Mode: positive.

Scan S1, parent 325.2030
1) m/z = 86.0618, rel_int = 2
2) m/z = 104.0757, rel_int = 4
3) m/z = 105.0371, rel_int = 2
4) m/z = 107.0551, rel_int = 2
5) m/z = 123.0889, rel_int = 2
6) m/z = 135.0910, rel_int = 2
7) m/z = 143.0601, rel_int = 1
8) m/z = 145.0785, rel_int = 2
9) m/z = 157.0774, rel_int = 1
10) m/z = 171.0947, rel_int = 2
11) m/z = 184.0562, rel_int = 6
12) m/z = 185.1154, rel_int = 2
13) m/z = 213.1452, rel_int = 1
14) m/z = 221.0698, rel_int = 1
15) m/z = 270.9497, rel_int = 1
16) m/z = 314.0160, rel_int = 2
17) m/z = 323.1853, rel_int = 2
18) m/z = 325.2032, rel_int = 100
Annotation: Fragments with one fitting formula: 143.0601 C9H7N2+. No confident formula. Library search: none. RT = 383 s

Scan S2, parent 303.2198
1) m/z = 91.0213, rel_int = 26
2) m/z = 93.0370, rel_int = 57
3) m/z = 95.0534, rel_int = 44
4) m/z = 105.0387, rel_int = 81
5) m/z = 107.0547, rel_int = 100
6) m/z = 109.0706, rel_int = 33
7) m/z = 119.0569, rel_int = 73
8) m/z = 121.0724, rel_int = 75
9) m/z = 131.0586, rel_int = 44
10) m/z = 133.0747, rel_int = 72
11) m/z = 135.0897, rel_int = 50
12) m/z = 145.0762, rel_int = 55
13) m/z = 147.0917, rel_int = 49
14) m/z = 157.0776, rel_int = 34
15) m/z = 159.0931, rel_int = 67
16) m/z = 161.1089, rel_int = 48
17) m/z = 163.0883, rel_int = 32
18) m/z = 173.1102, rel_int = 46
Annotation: Fragments with one fitting formula: 147.0917 C9H11N2+, 145.0762 C9H9N2+. No confident formula. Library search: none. RT = 383 s

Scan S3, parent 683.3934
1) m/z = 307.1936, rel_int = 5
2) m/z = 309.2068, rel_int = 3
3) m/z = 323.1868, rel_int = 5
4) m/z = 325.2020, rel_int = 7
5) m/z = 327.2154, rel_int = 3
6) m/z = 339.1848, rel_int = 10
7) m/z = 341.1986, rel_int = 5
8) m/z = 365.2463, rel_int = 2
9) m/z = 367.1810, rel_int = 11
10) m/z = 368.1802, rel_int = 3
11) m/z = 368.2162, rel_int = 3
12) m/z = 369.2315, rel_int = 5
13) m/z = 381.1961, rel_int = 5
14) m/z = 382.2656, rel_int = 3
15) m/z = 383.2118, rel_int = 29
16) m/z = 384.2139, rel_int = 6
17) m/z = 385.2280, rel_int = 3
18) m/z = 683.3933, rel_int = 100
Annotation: No confident formula. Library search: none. RT = 388 s

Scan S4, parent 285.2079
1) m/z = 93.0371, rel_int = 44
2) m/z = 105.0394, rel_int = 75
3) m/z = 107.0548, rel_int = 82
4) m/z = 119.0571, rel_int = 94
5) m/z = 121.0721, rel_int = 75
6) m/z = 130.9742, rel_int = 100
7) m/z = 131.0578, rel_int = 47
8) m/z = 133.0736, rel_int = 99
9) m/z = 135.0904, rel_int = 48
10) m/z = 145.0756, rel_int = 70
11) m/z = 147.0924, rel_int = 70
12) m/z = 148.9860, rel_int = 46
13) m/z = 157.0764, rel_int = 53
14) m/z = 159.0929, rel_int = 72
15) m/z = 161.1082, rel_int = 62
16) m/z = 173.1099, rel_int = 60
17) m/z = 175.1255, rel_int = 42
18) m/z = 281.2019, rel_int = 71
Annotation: Fragments with one fitting formula: 157.0764 C10H9N2+, 145.0756 C9H9N2+. No confident formula. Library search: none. RT = 391 s

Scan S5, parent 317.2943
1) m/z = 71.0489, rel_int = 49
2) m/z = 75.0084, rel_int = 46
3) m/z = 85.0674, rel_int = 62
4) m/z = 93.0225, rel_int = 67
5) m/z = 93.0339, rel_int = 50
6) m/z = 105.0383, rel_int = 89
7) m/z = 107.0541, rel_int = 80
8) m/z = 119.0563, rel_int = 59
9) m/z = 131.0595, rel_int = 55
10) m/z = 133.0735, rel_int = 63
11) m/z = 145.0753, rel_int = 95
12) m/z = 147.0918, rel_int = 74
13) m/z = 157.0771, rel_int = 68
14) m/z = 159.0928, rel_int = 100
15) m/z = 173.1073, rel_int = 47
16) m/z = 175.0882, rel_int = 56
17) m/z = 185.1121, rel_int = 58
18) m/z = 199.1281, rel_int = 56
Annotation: Fragments with one fitting formula: 147.0918 C9H11N2+, 93.0339 C6H5O+, 71.0489 C4H7O+. No confident formula. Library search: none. RT = 392 s

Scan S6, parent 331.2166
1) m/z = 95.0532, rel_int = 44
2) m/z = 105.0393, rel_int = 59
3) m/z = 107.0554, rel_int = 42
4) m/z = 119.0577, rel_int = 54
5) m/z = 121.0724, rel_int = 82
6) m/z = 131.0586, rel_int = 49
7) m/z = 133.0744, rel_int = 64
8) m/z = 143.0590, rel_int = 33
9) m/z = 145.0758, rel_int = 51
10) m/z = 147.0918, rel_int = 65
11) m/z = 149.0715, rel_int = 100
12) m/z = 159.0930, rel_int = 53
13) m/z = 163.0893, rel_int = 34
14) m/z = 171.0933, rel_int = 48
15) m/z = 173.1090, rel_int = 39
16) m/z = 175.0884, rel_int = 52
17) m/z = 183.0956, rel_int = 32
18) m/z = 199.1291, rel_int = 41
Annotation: Fragments with one fitting formula: 147.0918 C9H11N2+, 145.0758 C9H9N2+. No confident formula. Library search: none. RT = 393 s

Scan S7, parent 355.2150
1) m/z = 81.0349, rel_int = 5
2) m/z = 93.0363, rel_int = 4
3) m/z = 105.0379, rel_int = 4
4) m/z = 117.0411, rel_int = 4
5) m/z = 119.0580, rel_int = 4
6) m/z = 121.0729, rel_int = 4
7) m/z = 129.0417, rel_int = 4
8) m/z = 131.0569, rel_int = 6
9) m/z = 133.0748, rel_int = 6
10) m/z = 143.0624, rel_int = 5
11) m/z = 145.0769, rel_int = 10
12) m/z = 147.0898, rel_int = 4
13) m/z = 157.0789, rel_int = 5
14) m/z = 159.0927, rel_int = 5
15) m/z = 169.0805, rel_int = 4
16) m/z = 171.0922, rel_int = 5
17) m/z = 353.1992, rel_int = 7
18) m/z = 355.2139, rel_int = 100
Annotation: Ion formula probably C23H28N2Na+. This scan alone may not settle the call. RT = 397 s

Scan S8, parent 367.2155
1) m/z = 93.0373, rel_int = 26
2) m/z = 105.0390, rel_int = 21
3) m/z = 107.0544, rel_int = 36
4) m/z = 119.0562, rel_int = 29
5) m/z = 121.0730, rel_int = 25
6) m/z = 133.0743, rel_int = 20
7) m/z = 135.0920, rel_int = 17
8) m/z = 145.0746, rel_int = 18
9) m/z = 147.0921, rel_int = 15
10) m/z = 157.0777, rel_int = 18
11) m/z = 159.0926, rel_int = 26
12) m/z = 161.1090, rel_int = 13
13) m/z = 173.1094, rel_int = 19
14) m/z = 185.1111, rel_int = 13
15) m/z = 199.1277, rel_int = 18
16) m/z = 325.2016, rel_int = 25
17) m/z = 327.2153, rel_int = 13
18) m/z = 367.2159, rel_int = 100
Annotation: Fragments with one fitting formula: 147.0921 C9H11N2+, 135.0920 C8H11N2+. No confident formula. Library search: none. RT = 399 s

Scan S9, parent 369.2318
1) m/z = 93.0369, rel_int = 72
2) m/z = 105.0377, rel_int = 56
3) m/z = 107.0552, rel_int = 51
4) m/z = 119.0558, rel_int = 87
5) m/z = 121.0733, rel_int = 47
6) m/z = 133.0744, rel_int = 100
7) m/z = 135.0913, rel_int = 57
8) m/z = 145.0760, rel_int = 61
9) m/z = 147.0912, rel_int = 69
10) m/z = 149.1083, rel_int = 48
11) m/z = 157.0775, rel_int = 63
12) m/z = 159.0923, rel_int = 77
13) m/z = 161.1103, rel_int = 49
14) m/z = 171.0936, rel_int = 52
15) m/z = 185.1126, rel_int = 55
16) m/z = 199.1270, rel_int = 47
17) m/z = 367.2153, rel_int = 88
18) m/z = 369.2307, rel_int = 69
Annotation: Fragments with one fitting formula: 159.0923 C10H11N2+, 147.0912 C9H11N2+, 145.0760 C9H9N2+, 135.0913 C8H11N2+. No confident formula. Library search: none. RT = 401 s

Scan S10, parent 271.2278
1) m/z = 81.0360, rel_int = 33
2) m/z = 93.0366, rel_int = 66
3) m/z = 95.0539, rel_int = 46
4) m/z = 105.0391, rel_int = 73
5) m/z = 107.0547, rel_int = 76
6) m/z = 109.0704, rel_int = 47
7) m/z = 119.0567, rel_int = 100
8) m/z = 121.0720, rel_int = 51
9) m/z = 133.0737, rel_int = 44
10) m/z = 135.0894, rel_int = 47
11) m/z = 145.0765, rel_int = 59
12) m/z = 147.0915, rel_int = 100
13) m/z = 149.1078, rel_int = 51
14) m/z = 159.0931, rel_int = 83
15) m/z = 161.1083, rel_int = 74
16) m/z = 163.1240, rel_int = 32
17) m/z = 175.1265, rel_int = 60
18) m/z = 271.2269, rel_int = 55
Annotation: No confident formula. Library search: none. RT = 407 s

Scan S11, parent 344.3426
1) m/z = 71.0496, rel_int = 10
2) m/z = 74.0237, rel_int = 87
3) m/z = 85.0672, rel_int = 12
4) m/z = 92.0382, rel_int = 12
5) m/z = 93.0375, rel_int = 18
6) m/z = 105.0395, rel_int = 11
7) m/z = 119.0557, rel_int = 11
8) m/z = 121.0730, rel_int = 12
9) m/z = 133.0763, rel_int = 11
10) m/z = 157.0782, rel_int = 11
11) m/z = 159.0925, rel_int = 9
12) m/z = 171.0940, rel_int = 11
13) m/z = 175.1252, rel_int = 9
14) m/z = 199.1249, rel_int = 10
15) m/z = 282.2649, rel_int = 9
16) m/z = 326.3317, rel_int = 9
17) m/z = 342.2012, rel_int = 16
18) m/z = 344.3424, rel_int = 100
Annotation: Fragments with one fitting formula: 133.0763 C8H9N2+, 74.0237 C2H4NO2+, 71.0496 C4H7O+. No confident formula. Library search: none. RT = 408 s

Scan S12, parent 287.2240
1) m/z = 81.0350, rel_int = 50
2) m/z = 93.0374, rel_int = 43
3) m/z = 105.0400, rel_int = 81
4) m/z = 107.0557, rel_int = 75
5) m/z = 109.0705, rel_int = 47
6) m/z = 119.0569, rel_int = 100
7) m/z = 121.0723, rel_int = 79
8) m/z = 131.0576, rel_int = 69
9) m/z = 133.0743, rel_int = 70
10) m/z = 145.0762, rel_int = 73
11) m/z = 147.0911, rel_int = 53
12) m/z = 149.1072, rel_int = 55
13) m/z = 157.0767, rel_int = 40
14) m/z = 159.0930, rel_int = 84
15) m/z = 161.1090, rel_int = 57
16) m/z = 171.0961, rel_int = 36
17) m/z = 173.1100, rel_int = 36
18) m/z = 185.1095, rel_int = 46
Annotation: Fragments with one fitting formula: 149.1072 C9H13N2+, 147.0911 C9H11N2+, 145.0762 C9H9N2+. No confident formula. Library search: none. RT = 415 s

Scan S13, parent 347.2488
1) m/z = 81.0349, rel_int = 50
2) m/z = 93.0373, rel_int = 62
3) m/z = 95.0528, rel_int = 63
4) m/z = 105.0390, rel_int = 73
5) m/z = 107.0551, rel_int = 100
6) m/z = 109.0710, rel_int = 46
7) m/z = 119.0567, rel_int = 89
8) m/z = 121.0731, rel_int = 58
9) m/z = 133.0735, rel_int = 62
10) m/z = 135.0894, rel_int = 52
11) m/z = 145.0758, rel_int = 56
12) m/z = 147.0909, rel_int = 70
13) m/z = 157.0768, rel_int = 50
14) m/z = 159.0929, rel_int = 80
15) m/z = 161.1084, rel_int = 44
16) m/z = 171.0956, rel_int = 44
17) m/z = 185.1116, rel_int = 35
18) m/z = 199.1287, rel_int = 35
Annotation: Fragments with one fitting formula: 145.0758 C9H9N2+. No confident formula. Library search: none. RT = 417 s

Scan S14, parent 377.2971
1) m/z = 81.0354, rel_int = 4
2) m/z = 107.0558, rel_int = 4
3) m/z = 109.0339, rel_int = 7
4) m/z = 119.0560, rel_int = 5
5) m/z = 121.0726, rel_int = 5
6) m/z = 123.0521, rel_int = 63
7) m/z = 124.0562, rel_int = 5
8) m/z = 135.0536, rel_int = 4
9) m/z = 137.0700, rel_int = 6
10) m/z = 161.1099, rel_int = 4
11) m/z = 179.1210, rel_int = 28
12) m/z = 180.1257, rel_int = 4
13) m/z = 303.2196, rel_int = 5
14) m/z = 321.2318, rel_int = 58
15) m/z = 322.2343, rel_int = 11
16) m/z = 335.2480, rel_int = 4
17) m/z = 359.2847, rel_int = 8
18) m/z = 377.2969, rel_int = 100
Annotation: Neutral losses: H2O to 359.2847. No confident formula. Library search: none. RT = 420 s

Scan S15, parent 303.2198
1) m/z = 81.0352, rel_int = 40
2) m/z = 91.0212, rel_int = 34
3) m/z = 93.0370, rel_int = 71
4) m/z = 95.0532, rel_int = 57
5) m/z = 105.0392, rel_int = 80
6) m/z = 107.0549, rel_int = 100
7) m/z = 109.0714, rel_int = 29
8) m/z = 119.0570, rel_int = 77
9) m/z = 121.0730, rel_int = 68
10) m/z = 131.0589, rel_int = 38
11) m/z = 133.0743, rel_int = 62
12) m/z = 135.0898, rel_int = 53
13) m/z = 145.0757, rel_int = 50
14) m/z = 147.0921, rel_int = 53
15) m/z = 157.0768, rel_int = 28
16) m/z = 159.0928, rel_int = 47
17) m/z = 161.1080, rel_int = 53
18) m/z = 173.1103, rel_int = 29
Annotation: Fragments with one fitting formula: 147.0921 C9H11N2+. No confident formula. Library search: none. RT = 424 s

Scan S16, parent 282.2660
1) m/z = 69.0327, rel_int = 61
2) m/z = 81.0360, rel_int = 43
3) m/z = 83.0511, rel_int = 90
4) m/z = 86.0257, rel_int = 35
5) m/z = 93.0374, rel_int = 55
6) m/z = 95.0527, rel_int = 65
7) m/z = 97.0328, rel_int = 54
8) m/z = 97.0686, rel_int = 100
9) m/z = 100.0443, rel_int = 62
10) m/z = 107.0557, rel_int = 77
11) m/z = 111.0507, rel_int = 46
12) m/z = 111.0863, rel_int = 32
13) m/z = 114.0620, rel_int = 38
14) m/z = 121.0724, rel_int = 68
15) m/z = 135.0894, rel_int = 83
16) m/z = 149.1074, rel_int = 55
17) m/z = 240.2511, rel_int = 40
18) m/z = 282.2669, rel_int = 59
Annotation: No confident formula. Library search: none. RT = 429 s

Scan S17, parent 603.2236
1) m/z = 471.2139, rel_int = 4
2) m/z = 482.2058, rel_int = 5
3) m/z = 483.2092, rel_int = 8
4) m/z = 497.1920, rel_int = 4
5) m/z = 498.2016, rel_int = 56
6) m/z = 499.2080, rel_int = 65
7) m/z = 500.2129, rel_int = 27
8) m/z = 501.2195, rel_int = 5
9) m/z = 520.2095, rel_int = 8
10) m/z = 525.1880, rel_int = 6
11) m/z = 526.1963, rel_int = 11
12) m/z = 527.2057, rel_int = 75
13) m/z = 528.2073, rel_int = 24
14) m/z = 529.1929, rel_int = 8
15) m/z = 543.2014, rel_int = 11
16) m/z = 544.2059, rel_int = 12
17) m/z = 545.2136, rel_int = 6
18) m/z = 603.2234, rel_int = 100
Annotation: Neutral losses: C2H4O2 to 543.2014. Candidate ion formulas, none certain: C36H32FN4O2S+, score 0.09. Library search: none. RT = 432 s

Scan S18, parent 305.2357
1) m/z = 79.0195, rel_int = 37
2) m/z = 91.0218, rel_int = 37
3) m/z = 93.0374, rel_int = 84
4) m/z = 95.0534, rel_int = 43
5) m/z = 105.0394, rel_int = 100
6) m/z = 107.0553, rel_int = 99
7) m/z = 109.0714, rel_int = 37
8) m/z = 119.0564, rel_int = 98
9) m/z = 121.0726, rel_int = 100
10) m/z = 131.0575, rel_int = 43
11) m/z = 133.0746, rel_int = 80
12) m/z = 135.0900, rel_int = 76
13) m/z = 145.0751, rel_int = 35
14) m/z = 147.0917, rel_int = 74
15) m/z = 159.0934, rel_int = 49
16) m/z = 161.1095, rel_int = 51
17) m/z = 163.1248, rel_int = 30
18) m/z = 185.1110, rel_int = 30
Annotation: No confident formula. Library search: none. RT = 434 s

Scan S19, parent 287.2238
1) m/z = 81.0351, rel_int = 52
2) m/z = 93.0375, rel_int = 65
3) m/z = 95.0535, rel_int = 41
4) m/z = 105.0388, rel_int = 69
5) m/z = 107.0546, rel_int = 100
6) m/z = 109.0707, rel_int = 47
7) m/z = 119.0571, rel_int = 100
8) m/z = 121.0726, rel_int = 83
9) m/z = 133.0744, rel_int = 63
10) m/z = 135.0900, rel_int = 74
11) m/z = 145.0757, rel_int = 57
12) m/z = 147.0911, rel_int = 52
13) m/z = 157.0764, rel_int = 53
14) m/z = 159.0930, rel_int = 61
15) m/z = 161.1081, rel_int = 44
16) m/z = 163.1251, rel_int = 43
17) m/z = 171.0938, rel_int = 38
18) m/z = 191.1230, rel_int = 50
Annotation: Fragments with one fitting formula: 157.0764 C10H9N2+, 147.0911 C9H11N2+, 145.0757 C9H9N2+. No confident formula. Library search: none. RT = 439 s

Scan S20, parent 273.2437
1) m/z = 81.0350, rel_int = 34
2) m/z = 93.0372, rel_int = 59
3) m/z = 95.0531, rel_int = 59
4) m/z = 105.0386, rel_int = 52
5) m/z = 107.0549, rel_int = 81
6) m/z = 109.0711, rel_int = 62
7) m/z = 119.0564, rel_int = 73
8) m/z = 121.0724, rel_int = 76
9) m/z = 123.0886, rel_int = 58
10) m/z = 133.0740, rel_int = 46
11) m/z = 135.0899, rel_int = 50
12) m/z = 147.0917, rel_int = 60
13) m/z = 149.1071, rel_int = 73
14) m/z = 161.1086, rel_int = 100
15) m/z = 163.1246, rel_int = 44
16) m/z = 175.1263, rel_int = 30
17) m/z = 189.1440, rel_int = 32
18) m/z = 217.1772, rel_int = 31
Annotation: No confident formula. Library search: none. RT = 446 s

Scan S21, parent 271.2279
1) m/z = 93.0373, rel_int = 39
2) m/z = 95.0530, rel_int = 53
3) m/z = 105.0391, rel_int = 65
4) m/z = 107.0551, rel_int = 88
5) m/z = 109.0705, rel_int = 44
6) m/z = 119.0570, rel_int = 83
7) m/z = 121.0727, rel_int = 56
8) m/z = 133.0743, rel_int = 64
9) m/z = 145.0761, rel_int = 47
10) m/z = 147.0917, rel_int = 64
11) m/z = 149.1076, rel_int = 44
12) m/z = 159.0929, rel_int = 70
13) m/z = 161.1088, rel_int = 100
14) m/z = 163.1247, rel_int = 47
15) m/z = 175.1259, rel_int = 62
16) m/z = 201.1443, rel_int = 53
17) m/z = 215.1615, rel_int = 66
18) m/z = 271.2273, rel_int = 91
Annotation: No confident formula. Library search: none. RT = 449 s

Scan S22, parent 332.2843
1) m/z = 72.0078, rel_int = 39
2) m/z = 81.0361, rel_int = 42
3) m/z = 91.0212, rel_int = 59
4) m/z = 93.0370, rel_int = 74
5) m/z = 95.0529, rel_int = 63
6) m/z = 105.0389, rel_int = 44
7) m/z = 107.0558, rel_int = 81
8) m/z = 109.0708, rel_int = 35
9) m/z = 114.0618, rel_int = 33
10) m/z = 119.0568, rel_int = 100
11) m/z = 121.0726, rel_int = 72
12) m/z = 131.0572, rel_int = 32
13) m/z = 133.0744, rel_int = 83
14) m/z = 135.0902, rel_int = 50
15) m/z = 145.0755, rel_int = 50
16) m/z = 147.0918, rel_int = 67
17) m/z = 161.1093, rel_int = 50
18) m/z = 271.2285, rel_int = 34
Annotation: Fragments with one fitting formula: 72.0078 C2H2NO2+. No confident formula. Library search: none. RT = 449 s

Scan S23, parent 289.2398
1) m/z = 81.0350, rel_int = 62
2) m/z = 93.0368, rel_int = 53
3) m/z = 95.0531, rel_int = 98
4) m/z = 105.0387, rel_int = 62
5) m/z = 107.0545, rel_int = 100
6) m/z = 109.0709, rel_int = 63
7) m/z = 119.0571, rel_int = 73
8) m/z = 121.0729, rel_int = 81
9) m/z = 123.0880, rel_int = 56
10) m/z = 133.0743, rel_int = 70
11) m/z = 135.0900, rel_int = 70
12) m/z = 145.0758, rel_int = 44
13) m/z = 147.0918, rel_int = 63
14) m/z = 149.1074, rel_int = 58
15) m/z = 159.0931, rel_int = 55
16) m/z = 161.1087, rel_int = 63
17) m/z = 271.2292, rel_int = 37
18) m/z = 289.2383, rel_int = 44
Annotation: Neutral losses: H2O to 271.2292. Fragments with one fitting formula: 149.1074 C9H13N2+, 147.0918 C9H11N2+, 145.0758 C9H9N2+. No confident formula. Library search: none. RT = 457 s

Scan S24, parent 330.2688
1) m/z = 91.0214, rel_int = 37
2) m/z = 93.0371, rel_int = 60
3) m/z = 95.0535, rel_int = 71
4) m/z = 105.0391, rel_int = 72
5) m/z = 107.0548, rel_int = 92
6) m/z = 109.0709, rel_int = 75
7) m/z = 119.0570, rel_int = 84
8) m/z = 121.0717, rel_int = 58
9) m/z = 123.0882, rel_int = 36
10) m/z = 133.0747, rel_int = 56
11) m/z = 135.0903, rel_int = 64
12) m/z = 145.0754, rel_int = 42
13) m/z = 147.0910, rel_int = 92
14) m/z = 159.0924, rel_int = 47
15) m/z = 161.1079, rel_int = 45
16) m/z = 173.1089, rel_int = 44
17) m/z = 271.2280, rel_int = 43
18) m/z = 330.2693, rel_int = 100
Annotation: No confident formula. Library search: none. RT = 460 s

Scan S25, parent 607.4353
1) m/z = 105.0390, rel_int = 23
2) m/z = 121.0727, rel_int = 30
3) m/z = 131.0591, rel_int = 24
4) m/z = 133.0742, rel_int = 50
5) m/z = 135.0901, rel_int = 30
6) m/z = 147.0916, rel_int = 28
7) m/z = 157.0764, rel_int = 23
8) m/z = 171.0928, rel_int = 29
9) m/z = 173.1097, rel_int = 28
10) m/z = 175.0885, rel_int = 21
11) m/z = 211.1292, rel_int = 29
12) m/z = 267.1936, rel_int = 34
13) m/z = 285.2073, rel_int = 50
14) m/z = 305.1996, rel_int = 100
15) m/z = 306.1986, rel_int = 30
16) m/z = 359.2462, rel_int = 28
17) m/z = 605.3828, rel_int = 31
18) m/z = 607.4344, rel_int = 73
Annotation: Fragments with one fitting formula: 157.0764 C10H9N2+, 147.0916 C9H11N2+. No confident formula. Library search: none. RT = 462 s

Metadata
Sample origin: Sarcophyton glaucum
Instrument: maXis
Extract: dichloromethane-methanol (1:1)
Setting: Short Drop-Off
Material: soft coral crude extract
Method: C18 reverse phase, ESI positive, maXis
Latitude and longitude as deposited: 7.27 N, 134.53 E
Strain: S. glaucum clade F
Title: Sarcophyton coral samples from Palau
